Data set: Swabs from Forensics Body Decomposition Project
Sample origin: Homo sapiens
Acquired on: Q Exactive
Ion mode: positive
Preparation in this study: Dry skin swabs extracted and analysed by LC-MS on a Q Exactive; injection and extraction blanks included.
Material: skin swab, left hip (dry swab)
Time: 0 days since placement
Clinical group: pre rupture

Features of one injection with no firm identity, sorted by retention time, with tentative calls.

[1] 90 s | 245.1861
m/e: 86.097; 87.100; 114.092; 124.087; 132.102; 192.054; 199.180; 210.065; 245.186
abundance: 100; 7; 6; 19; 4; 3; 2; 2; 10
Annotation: [M+H]+ of C12H24N2O3; a weak lead is Leucylleucine, CC(C)CC(N)C(=O)NC(CC(C)C)C(=O)O or something close to it. Class: Carboxylic acids and derivatives. Confidence 0.51.
Structure candidates for C12H24N2O3 [M+H]+, most likely first: Leucylleucine, CC(C)CC(N)C(=O)NC(CC(C)C)C(=O)O: 51% | H-Leu-Ile-OH, CCC(C)C(NC(=O)C(N)CC(C)C)C(=O)O: 5% | H-Ile-Leu-OH, CCC(C)C(N)C(=O)NC(CC(C)C)C(=O)O: 4% | Isoleucylisoleucine, CCC(C)C(N)C(=O)NC(C(=O)O)C(C)CC: 3% | something else: 37%
Peaks: 245.186 = C12H25N2O3+ precursor | 114.092 = C6H12NO+ | 86.097 = C5H12N+

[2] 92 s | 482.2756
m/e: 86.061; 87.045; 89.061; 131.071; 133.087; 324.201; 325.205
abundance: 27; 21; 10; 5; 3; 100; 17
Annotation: Small ions: 87.045 C4H7O2+, 86.061 C4H8NO+. No formula scored well. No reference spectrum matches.

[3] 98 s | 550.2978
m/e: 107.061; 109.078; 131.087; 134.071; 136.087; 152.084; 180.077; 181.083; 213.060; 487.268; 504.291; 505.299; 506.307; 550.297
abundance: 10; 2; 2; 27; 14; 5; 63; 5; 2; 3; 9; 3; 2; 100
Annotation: Neutral losses: CH2O2 to 504.291. Small ions: 107.061 C6H7N2+. Candidate ion formulas, none certain: C24H44N3O11+, score 0.35. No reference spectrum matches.
